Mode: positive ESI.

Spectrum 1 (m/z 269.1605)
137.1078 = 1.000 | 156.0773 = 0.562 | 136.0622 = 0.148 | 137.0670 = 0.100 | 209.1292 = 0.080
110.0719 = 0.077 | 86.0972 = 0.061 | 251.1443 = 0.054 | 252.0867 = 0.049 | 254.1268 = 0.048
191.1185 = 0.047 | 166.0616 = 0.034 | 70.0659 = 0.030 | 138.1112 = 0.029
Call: Tentative formulas, best first: C12H21N4O3+ (score 0.81, explains 73%). The first would be C12H20N4O3 as [M+H]+. Assuming C12H21N4O3+: fragments: 209.1292 C11H17N2O2+, 191.1185 C11H15N2O+, 156.0773 C6H10N3O2+, 137.1078 C8H13N2+, 110.0719 C5H8N3+, 86.0972 C5H12N+. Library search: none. Retention 288 s.

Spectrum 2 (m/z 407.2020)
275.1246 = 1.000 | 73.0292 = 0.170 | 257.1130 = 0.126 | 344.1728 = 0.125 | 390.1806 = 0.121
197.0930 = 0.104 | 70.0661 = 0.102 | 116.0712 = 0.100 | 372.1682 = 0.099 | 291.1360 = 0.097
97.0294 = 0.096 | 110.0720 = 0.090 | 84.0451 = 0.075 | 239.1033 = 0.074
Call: Tentative composition C17H31N2O9+. Estimated probability 0.72. Retention 286 s.
Peak assignments: 70.0661 = C4H8N+ | 73.0292 = C3H5O2+ | 84.0451 = C4H6NO+ | 97.0294 = C5H5O2+ | 116.0712 = C5H10NO2+ | 197.0930 = C9H13N2O3+ | 275.1246 = C11H19N2O6+ (loss of C6H12O3) | 291.1360 = C15H19N2O4+ (loss of C2H12O5) | 344.1728 = C16H26NO7+ (loss of CH5NO2) | 372.1682 = C17H26NO8+ (loss of H2O + NH3)

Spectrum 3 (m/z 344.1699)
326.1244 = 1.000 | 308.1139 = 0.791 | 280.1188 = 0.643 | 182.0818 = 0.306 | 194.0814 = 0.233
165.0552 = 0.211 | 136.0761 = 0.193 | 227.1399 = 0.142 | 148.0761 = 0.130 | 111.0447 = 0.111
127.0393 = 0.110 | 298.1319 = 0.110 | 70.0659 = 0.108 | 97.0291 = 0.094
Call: Tentative composition C16H26NO7+. Estimated probability 0.54. Retention 289 s.
Peak assignments: 70.0659 = C4H8N+ | 97.0291 = C5H5O2+ | 111.0447 = C6H7O2+ | 127.0393 = C6H7O3+ | 136.0761 = C8H10NO+ | 148.0761 = C9H10NO+ (loss of C7H16O6) | 165.0552 = C9H9O3+ (loss of C7H17NO4) | 182.0818 = C9H12NO3+ (loss of C7H14O4) | 194.0814 = C10H12NO3+ (loss of C6H14O4) | 280.1188 = C14H18NO5+ (loss of C2H8O2)

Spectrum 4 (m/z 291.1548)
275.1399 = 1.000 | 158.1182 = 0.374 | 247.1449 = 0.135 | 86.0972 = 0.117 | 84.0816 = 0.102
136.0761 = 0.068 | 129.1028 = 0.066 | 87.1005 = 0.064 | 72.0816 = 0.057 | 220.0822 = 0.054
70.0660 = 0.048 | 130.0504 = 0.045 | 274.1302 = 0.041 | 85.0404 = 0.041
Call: Tentative composition C12H23N2O6+. This ion alone may not settle the call. Some main peaks are unassigned, so the spectrum may be mixed. Retention 292 s.

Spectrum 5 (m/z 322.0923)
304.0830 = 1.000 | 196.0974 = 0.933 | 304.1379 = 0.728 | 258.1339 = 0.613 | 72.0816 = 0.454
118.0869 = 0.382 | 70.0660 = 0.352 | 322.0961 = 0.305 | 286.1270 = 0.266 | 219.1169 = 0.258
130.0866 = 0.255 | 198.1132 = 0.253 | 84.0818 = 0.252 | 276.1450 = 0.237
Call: Tentative composition C15H16NO7+. Retention 286 s.

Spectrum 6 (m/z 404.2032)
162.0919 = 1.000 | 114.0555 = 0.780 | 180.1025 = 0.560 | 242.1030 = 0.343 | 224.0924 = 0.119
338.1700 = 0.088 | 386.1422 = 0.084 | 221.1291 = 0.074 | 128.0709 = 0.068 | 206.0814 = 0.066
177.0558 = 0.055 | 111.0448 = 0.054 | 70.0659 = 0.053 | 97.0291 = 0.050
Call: Small ions: 128.0709 C6H10NO2+, 114.0555 C5H8NO2+, 111.0448 C6H7O2+, 97.0291 C5H5O2+, 70.0659 C4H8N+. Tentative formulas, best first: C17H30N3O8+ (score 0.12, explains 96%). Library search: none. Retention 291 s.

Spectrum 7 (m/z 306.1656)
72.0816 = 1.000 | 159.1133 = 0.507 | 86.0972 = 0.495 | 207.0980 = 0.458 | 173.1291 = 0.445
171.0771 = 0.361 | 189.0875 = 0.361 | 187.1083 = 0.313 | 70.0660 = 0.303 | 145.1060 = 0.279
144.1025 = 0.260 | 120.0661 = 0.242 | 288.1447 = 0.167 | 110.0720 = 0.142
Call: [M+H]+ of C12H23N3O6; a weak lead is Val-Ser-Thr, CC(C)C(N)C(=O)NC(CO)C(=O)NC(C(=O)O)C(C)O or something close to it. Estimated probability 0.51. Retention 287 s.
Peak assignments: 70.0660 = C4H8N+ | 72.0816 = C4H10N+ | 86.0972 = C5H12N+ | 110.0720 = C5H8N3+ (loss of C7H16O6) | 120.0661 = C4H10NO3+ (loss of C8H14N2O3) | 144.1025 = C7H14NO2+ (loss of C5H10N2O4) | 159.1133 = C7H15N2O2+ (loss of C5H9NO4) | 171.0771 = C7H11N2O3+ (loss of C5H13NO3) | 173.1291 = C8H17N2O2+ (loss of C4H7NO4) | 187.1083 = C8H15N2O3+ (loss of C4H9NO3) | 189.0875 = C7H13N2O4+ (loss of C5H11NO2) | 207.0980 = C7H15N2O5+ (loss of C5H9NO)
Possible structures for C12H23N3O6 [M+H]+ (probability): Val-Ser-Thr, CC(C)C(N)C(=O)NC(CO)C(=O)NC(C(=O)O)C(C)O 39% | other 61%

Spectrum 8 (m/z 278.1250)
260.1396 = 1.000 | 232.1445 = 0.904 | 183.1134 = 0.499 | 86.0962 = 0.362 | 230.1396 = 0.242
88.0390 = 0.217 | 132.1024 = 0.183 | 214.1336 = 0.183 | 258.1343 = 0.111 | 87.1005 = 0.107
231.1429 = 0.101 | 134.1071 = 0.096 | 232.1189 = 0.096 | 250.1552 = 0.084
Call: Tentative composition C11H20NO7+. Some main peaks are unassigned, so the spectrum may be mixed. Retention 288 s.

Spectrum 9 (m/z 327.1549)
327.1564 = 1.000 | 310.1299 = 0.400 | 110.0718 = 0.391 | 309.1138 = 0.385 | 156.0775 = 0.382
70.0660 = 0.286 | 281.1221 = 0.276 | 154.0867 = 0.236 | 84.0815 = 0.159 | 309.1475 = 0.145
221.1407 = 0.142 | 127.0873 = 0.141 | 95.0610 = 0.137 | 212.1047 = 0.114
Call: Losses from the precursor: NH3 to 310.1299. Small ions: 156.0775 C6H10N3O2+, 154.0867 C8H12NO2+, 127.0873 C6H11N2O+, 110.0718 C5H8N3+, 95.0610 C5H7N2+, 84.0815 C5H10N+, 70.0660 C4H8N+. Possible markers: 110.0718 (histidine immonium), 84.0815 (lysine or pipecolate immonium), 70.0660 (proline immonium). Formula: undetermined. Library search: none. Retention 287 s.

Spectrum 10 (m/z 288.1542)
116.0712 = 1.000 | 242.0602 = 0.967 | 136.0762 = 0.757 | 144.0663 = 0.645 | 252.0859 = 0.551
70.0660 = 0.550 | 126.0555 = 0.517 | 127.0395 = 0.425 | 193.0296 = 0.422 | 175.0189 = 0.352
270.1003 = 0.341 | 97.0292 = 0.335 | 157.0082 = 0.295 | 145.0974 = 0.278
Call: Small ions: 145.0974 C6H13N2O2+, 136.0762 C8H10NO+, 127.0395 C6H7O3+, 126.0555 C6H8NO2+, 116.0712 C5H10NO2+, 70.0660 C4H8N+. Possible markers: 136.0762 (tyrosine immonium), 70.0660 (proline immonium). Formula: undetermined. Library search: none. Retention 286 s.

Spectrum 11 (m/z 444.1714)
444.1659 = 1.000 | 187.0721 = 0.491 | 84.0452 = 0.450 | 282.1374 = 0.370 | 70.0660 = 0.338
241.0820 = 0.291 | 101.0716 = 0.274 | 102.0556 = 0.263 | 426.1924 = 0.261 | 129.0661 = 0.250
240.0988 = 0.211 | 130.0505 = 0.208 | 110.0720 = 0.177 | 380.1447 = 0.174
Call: Small ions: 130.0505 C5H8NO3+, 129.0661 C5H9N2O2+, 110.0720 C5H8N3+, 102.0556 C4H8NO2+, 101.0716 C4H9N2O+, 84.0452 C4H6NO+, 70.0660 C4H8N+. Possible markers: 110.0720 (histidine immonium), 84.0452 (glutamate or glutamine fragment), 70.0660 (proline immonium). Formula: undetermined. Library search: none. Retention 289 s.

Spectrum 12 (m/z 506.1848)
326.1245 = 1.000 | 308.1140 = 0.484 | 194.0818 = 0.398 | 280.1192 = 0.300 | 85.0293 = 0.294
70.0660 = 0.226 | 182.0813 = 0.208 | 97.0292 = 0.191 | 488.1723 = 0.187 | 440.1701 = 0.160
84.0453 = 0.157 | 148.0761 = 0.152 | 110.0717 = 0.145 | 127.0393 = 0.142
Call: Losses from the precursor: C6H12O6 to 326.1245, C12H20O10 to 182.0813. Tentative formulas, best first: C21H32NO13+ (score 0.66, explains 82%). Assuming C21H32NO13+: peaks explained: 326.1245 C15H20NO7+, 308.1140 C15H18NO6+, 280.1192 C14H18NO5+, 194.0818 C10H12NO3+, 182.0813 C9H12NO3+, 148.0761 C9H10NO+, 127.0393 C6H7O3+, 97.0292 C5H5O2+, 85.0293 C4H5O2+, 84.0453 C4H6NO+, 70.0660 C4H8N+. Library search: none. Retention 291 s.

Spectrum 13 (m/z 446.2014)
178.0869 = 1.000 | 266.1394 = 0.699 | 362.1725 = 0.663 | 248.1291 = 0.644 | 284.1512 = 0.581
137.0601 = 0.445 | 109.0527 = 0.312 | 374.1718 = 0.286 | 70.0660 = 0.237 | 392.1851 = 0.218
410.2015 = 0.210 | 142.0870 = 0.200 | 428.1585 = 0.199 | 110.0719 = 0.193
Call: Losses from the precursor: C6H10O5 to 284.1512, C6H12O6 to 266.1394. Small ions: 142.0870 C7H12NO2+, 110.0719 C5H8N3+, 70.0660 C4H8N+. Possible markers: 110.0719 (histidine immonium), 70.0660 (proline immonium). Formula: undetermined. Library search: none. Retention 291 s.

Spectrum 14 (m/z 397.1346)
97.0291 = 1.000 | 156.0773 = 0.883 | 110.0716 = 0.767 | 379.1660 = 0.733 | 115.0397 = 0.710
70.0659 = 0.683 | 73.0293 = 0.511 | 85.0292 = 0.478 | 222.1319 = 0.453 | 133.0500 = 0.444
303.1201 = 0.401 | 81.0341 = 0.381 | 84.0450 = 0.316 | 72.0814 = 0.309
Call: Losses from the precursor: C12H20O10 to 73.0293. Small ions: 156.0773 C6H10N3O2+, 115.0397 C5H7O3+, 110.0716 C5H8N3+, 97.0291 C5H5O2+, 85.0292 C4H5O2+, 84.0450 C4H6NO+, 81.0341 C5H5O+, 73.0293 C3H5O2+, 72.0814 C4H10N+, 70.0659 C4H8N+. Possible markers: 110.0716 (histidine immonium), 84.0450 (glutamate or glutamine fragment), 70.0659 (proline immonium). Formula: undetermined. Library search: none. Retention 286 s.

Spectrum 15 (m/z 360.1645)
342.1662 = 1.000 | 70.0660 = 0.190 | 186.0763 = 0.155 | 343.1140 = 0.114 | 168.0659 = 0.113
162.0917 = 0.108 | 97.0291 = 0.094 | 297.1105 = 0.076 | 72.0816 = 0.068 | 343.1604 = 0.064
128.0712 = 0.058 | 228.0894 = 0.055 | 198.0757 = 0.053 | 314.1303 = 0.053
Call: Small ions: 128.0712 C6H10NO2+, 97.0291 C5H5O2+, 72.0816 C4H10N+, 70.0660 C4H8N+. Possible markers: 70.0660 (proline immonium). Formula: undetermined. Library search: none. Retention 285 s.

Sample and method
Source given for the study: cereal vinegar sediment (food)
Instrument: Q Exactive HF-X
Material: cereal vinegar sediment
Method: positive mode, HSS T3, Q Exactive HF-X
Extract: 80% methanol
Project: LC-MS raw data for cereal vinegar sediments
